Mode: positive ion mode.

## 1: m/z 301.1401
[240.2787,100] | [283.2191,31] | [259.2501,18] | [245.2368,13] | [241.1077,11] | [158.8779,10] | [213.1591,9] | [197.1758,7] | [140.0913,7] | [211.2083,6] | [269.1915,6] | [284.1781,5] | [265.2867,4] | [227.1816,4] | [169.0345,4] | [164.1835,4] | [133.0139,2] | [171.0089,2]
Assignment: The ion is C16H22NaO4+. This ion alone may not settle the call. RT 19.3 min.

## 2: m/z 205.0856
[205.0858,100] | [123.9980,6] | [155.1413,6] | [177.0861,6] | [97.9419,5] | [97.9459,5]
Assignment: Best ion formula, uncertain: C12H13O3+. A better scan would help confirm this. RT 20.0 min.

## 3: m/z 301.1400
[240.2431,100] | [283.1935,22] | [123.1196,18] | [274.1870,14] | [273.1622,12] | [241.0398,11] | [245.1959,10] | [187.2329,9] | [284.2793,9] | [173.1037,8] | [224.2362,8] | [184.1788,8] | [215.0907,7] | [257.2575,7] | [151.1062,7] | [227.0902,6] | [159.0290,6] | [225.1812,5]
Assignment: The ion is C16H22NaO4+. This ion alone may not settle the call. RT 20.2 min.

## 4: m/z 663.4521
[496.2687,100] | [552.3320,90] C34H49O4P+• | [495.2658,40] C30H40O4P+ | [608.3947,30] C38H57O4P+• | [551.3283,20] C34H48O4P+ | [440.2066,12] | [439.2032,7] C26H32O4P+ | [607.3905,3] | [647.5460,2]
Assignment: [M+H]+ of C42H63O4P, probably Tris(2,4-di-tert-butylphenyl)phosphate, CC(C)(C)c1ccc(OP(=O)(Oc2ccc(C(C)(C)C)cc2C(C)(C)C)Oc2ccc(C(C)(C)C)cc2C(C)(C)C)c(C(C)(C)C)c1. Class: Organic phosphoric acids and derivatives. Confidence 0.82. RT 20.9 min.
Structure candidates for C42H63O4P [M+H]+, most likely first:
  Tris(2,4-di-tert-butylphenyl)phosphate, CC(C)(C)c1ccc(OP(=O)(Oc2ccc(C(C)(C)C)cc2C(C)(C)C)Oc2ccc(C(C)(C)C)cc2C(C)(C)C)c(C(C)(C)C)c1 (82%)
  none of these (18%)

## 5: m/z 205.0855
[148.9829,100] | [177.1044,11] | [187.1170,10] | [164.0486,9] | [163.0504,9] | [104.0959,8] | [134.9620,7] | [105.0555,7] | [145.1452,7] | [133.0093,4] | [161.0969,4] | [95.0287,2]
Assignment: Best ion formula, uncertain: C12H13O3+. A better scan would help confirm this. Much of the strong signal is not assigned to this ion. RT 20.7 min.

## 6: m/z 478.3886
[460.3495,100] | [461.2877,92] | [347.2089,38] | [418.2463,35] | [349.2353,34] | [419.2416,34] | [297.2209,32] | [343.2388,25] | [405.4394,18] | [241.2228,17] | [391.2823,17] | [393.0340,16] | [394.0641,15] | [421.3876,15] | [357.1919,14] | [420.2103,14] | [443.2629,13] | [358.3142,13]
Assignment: Best ion formula, uncertain: C29H52NO4+. Much of the strong signal is not assigned to this ion. RT 20.6 min.

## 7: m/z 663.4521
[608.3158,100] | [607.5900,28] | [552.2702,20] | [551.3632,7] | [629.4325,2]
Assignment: The ion is C42H64O4P+. A better scan would help confirm this. Much of the strong signal is not assigned to this ion. RT 20.9 min.

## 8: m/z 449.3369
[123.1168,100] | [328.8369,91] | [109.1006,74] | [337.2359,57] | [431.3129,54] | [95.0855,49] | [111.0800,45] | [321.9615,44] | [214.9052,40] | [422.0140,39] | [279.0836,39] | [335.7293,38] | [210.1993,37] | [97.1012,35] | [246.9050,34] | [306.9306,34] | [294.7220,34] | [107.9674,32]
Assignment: Best ion formula, uncertain: C26H45N2O4+. A better scan would help confirm this. RT 19.6 min.

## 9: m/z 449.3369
[431.3236,100] C26H43N2O3+ (H2O lost) | [389.3864,24] | [432.2591,19] | [391.3300,15] C24H43N2O2+ (C2H2O2 lost) | [440.2613,13] | [403.4045,9] | [413.4117,8] | [440.9861,7] | [295.2555,7] | [347.3297,6] C24H43O+ | [387.1807,6] | [375.3036,6] | [291.3290,5] | [279.3175,4] | [207.1711,4] C9H23N2O3+ | [405.2422,4] | [332.3839,4] | [363.9856,4]
Assignment: Best ion formula, uncertain: C26H45N2O4+. Confidence 0.83. RT 19.6 min.

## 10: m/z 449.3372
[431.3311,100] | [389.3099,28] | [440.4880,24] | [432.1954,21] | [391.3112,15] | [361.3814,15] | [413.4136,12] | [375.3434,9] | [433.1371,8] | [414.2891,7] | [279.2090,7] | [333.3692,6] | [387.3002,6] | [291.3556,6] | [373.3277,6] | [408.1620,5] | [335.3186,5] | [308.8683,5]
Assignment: Best ion formula, uncertain: C26H45N2O4+. A better scan would help confirm this. RT 19.4 min.

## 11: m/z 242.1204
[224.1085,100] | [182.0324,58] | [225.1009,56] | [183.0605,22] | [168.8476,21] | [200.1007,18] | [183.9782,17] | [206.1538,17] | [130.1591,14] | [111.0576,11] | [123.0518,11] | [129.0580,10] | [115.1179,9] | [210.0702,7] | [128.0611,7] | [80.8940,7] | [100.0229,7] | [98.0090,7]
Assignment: Best ion formula, uncertain: C12H20NO2S+. Much of the strong signal is not assigned to this ion. RT 19.8 min.

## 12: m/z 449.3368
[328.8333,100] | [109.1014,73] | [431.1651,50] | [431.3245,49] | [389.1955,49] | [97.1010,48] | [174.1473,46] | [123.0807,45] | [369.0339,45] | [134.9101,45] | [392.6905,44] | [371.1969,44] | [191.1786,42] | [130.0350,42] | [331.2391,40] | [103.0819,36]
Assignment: Best ion formula, uncertain: C26H45N2O4+. A better scan would help confirm this. RT 19.9 min.

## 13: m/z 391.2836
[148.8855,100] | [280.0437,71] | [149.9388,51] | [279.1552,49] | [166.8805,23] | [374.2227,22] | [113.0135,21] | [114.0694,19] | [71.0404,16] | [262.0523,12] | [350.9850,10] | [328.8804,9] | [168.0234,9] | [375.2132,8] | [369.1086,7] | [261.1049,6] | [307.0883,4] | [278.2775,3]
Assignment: Best ion formula, uncertain: C24H39O4+. A better scan would help confirm this. Much of the strong signal is not assigned to this ion. RT 20.3 min.

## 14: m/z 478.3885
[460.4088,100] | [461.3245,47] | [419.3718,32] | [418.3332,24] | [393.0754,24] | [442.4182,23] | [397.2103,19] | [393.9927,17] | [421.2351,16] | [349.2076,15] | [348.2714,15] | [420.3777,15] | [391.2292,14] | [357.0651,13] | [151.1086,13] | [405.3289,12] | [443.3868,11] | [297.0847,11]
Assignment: Best ion formula, uncertain: C29H52NO4+. Much of the strong signal is not assigned to this ion. RT 19.9 min.

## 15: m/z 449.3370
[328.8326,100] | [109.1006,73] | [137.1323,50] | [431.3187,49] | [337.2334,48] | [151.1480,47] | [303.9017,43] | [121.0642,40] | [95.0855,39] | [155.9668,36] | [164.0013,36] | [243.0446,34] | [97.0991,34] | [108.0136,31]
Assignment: Best ion formula, uncertain: C26H45N2O4+. A better scan would help confirm this. RT 20.1 min.

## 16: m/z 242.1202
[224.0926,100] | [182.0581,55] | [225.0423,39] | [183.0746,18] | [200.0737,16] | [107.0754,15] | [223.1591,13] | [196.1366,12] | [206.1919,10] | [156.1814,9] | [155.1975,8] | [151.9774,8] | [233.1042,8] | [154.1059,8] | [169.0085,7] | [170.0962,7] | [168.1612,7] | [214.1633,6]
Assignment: Best ion formula, uncertain: C12H20NO2S+. A better scan would help confirm this. Much of the strong signal is not assigned to this ion. RT 20.5 min.

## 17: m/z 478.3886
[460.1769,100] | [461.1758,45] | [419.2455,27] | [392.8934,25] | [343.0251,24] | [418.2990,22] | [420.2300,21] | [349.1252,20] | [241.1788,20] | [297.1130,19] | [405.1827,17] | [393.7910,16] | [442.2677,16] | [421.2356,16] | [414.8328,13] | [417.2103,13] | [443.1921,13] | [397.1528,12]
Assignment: Best ion formula, uncertain: C29H52NO4+. A better scan would help confirm this. Much of the strong signal is not assigned to this ion. RT 20.4 min.

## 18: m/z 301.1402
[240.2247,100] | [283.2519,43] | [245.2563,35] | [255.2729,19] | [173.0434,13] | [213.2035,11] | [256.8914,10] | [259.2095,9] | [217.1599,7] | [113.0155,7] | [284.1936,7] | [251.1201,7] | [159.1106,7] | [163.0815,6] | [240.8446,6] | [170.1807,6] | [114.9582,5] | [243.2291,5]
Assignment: The ion is C16H22NaO4+. This ion alone may not settle the call. RT 20.0 min.

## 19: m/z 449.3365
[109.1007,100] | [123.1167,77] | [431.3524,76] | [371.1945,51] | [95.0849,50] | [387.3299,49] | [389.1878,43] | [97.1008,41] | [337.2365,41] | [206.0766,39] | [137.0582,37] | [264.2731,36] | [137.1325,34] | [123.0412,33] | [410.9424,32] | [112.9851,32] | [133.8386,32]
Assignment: Best ion formula, uncertain: C26H45N2O4+. A better scan would help confirm this. RT 20.8 min.

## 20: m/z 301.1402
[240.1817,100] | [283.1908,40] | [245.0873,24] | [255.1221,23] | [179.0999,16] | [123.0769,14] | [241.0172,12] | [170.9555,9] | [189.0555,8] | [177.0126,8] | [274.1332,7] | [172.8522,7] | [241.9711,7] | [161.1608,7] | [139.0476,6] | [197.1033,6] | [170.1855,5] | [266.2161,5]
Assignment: The ion is C16H22NaO4+. This ion alone may not settle the call. RT 20.9 min.

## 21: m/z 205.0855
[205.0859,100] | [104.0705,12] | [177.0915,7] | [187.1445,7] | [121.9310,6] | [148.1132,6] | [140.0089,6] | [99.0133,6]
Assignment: Best ion formula, uncertain: C12H13O3+. A better scan would help confirm this. RT 20.2 min.

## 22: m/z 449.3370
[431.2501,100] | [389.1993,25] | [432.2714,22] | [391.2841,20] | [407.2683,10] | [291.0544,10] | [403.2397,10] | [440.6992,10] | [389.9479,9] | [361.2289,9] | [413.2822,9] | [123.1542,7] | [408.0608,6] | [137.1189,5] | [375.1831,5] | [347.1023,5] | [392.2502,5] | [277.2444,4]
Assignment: Best ion formula, uncertain: C26H45N2O4+. A better scan would help confirm this. Much of the strong signal is not assigned to this ion. RT 20.1 min.

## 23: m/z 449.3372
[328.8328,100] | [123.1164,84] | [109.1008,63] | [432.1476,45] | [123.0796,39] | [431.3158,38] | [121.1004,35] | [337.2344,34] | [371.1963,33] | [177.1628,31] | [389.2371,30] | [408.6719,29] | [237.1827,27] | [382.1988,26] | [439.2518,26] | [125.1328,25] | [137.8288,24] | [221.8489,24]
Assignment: Best ion formula, uncertain: C26H45N2O4+. A better scan would help confirm this. RT 19.4 min.

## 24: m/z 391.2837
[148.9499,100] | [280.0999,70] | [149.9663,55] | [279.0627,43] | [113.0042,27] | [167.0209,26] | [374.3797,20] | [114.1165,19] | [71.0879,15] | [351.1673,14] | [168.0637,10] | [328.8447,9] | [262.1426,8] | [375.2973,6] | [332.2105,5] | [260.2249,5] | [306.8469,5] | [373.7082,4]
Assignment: Best ion formula, uncertain: C24H39O4+. A better scan would help confirm this. Much of the strong signal is not assigned to this ion. RT 19.3 min.

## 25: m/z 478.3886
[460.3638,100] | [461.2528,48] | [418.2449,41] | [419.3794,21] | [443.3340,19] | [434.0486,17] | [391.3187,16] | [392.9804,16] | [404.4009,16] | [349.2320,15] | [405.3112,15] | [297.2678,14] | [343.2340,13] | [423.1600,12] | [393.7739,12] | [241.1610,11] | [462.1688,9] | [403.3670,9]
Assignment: Best ion formula, uncertain: C29H52NO4+. Much of the strong signal is not assigned to this ion. RT 19.4 min.

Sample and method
Acquired on: LTQ Velos ETD
Study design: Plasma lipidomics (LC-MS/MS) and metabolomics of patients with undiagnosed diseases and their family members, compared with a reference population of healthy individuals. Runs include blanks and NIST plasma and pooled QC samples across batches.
Run type: blank
Method: LC-MS/MS lipidomics, positive mode
Data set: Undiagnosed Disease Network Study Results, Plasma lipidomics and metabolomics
